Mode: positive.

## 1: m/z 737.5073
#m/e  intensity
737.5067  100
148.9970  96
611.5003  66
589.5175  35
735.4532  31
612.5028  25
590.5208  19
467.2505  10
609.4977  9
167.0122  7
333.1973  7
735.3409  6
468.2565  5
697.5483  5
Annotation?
Tentatively CCCCCC=CCC=CCCCCCCCCCCCC(=O)OC(COC(=O)CCCCCCCCCCCC)COP(=O)(O)OCC or a related isomer (C40H75O8P, [M+Na]+). Estimated probability 0.52. Retention 12.7 min.
Ranked candidates for C40H75O8P [M+Na]+: CCCCCC=CCC=CCCCCCCCC(=O)OC(COC(=O)CCCCCCCCCCCCCCCC)COP(=O)(O)OCC (0.30); CCCC=CCC=CCCCCCCCC(=O)OC(COC(=O)CCCCCCCCCCCCCCCCCC)COP(=O)(O)OCC (0.07); CCCCCC=CCC=CCCCCCCCCCC(=O)OC(COC(=O)CCCCCCCCCCCCCC)COP(=O)(O)OCC (0.06); CCCCCC=CCC=CCCCCCCCCCCCC(=O)OC(COC(=O)CCCCCCCCCCCC)COP(=O)(O)OCC (0.04); not listed (0.53)

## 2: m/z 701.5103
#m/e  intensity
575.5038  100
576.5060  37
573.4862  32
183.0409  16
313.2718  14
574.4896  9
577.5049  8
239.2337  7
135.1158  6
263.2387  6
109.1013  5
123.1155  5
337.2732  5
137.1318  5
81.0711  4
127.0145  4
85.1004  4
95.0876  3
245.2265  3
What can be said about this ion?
Ion C39H74O8P+, likely [M+H]+ of C39H73O8P; structure open. Class: Glycerophospholipids. Estimated probability 0.99. Retention 7.7 min.
Ranked candidates for C39H73O8P [M+H]+: 1-palmitoyl-2-linoleoyl-glycero-3-phosphoethanol, CCCCCC=CCC=CCCCCCCCC(=O)OC(COC(=O)CCCCCCCCCCCCCCC)COP(=O)(O)OCC (0.30); CCCCCC=CCC=CCCCCCCCC(=O)OCC(COP(=O)(O)OCC)OC(=O)CCCCCCCCCCCCCCC (0.13); CCCCCC=CCC=CCCCCCCCC(=O)OC(COC(=O)C(C)CCCCCCCCCCCCC)COP(=O)(O)OCC (0.03); not listed (0.54)

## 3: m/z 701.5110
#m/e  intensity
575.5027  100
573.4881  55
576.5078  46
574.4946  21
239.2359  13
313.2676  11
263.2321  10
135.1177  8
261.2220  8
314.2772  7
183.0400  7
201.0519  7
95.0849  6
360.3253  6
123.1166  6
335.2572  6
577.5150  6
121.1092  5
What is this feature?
Ion C39H74O8P+, likely [M+H]+ of C39H73O8P; structure open. Class: Glycerophospholipids. Estimated probability 0.97. Retention 7.2 min.
Ranked candidates for C39H73O8P [M+H]+: 1-palmitoyl-2-linoleoyl-glycero-3-phosphoethanol, CCCCCC=CCC=CCCCCCCCC(=O)OC(COC(=O)CCCCCCCCCCCCCCC)COP(=O)(O)OCC (0.30); CCCCCC=CCC=CCCCCCCCC(=O)OCC(COP(=O)(O)OCC)OC(=O)CCCCCCCCCCCCCCC (0.13); CCCCCC=CCC=CCCCCCCCC(=O)OC(COC(=O)C(C)CCCCCCCCCCCCC)COP(=O)(O)OCC (0.03); not listed (0.54)

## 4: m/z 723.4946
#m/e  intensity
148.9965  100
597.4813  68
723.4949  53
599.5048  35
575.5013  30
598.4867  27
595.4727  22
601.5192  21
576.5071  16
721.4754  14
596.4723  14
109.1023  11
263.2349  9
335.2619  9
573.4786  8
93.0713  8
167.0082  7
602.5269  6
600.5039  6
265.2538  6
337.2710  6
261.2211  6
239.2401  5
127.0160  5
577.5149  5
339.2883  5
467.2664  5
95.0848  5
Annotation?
Tentatively CCCCCC=CCC=CCCCCCCCC(=O)OCC(COP(=O)(O)OCC)OC(=O)CCCCCCCCCCCCCCC or a related isomer (C39H73O8P, [M+Na]+). A better scan would help confirm this. Estimated probability 0.52. Retention 8.2 min.
Ranked candidates for C39H73O8P [M+Na]+: 1-palmitoyl-2-linoleoyl-glycero-3-phosphoethanol, CCCCCC=CCC=CCCCCCCCC(=O)OC(COC(=O)CCCCCCCCCCCCCCC)COP(=O)(O)OCC (0.30); CCCCCC=CCC=CCCCCCCCC(=O)OCC(COP(=O)(O)OCC)OC(=O)CCCCCCCCCCCCCCC (0.16); CCCCCC=CCC=CCCCCCCCC(=O)OC(COC(=O)C(C)CCCCCCCCCCCCC)COP(=O)(O)OCC (0.04); not listed (0.50)

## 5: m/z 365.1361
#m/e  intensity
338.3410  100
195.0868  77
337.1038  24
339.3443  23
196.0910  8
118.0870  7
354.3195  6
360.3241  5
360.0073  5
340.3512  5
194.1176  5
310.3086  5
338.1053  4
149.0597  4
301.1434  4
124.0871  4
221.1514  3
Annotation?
Losses from the precursor: C2H4 to 337.1038. Low-mass fragments fit 118.0870 C5H12NO2+. Retention 7.6 min.

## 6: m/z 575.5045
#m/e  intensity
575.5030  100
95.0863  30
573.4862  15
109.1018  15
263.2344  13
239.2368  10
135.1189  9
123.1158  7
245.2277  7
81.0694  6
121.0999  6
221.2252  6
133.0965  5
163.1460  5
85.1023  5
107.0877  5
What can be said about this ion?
Best ion formula, uncertain: C37H67O4+. Estimated probability 0.56. Retention 8.9 min.

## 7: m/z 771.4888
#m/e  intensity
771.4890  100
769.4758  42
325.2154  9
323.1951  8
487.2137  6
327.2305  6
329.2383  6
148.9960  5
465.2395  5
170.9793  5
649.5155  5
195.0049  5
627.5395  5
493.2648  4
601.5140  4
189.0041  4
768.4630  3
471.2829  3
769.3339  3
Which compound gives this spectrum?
Best ion formula, uncertain: C43H73NaO8P+. Retention 12.6 min.

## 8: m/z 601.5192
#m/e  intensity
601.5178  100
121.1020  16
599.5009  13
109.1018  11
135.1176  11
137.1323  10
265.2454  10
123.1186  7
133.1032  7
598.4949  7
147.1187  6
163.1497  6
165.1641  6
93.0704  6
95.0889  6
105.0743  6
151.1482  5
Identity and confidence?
Best ion formula, uncertain: C39H69O4+. Retention 10.8 min.

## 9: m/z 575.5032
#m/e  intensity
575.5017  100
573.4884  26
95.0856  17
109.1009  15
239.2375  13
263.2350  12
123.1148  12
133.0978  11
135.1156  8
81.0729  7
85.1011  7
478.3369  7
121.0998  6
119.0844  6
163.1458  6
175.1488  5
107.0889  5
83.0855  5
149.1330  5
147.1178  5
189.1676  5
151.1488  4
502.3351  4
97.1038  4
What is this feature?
Best ion formula, uncertain: C37H67O4+. Retention 9.4 min.

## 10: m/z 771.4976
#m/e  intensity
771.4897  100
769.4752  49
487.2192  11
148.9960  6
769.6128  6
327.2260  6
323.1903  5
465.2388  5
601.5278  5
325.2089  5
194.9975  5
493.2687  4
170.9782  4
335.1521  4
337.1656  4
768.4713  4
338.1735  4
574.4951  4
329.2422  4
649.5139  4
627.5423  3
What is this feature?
Best ion formula, uncertain: C43H73NaO8P+. Retention 12.6 min.

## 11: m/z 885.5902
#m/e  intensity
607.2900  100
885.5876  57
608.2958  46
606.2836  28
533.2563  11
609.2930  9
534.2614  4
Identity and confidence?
Ion C56H77N4O5+, likely [M+H]+ of C56H76N4O5; structure open. Estimated probability 0.74. Retention 10.9 min.
Ranked candidates for C56H76N4O5 [M+H]+: C=CC1=C(C)C2=NC1=CC1=NC(=CC3=C(C)C4=C(O)C(CC(=O)OC)C(=C5NC(=C2)C(C)C5CCC(=O)OCC=C(C)CCCC(C)CCCC(C)CCCC(C)C)C4=N3)C(CC)=C1C (0.50); not listed (0.50)

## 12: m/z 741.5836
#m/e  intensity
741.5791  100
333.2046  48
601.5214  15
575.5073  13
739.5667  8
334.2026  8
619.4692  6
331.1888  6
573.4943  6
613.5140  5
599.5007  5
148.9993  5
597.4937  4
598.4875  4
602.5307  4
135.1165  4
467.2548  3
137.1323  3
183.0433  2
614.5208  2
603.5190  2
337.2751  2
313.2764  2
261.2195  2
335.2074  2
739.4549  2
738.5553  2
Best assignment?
Low-mass fragments fit 137.1323 C10H17+, 135.1165 C10H15+. Retention 11.2 min.

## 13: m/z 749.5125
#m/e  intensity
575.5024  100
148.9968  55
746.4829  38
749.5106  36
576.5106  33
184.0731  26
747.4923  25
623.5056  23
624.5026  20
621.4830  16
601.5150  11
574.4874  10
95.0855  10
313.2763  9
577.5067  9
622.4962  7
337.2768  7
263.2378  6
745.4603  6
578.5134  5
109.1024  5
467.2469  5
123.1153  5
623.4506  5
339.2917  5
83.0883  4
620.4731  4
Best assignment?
Best ion formula, uncertain: C41H75NaO8P+. This ion alone may not settle the call. Estimated probability 0.51. Retention 9.0 min.

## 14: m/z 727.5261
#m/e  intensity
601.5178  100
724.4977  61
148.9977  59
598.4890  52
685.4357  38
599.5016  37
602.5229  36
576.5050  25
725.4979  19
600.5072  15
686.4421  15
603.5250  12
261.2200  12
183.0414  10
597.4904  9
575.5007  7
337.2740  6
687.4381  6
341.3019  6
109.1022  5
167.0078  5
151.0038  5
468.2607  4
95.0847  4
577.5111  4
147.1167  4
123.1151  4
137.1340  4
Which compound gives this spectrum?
Ion C41H76O8P+, likely [M+H]+ of C41H75O8P; structure open. Estimated probability 0.84. Retention 11.8 min.
Ranked candidates for C41H75O8P [M+H]+: CCC=CCC=CCC=CCCCCCCCC(=O)OC(COC(=O)CCCCCCCCCCCCCCCCC)COP(=O)(O)OCC (0.26); CCCCCC=CCC=CCCCCCCCCCC(=O)OC(COC(=O)CCCCCCCC=CCCCCCC)COP(=O)(O)OCC (0.08); not listed (0.66)

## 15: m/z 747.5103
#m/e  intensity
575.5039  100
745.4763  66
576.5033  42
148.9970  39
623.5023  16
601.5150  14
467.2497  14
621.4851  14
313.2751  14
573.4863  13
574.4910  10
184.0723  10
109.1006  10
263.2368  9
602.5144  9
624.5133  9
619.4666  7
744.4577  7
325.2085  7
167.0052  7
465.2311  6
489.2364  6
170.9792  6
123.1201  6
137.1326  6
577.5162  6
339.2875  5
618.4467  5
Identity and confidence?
Low-mass fragments fit 137.1326 C10H17+, 109.1006 C8H13+. Retention 8.9 min.

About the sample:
Acquired on: maXis
Sample: method: C18 RP-UHPLC, positive mode, maXis Impact; run type: blank
Study: GFOP - Food - Plate12 fruit vegetable
Keywords: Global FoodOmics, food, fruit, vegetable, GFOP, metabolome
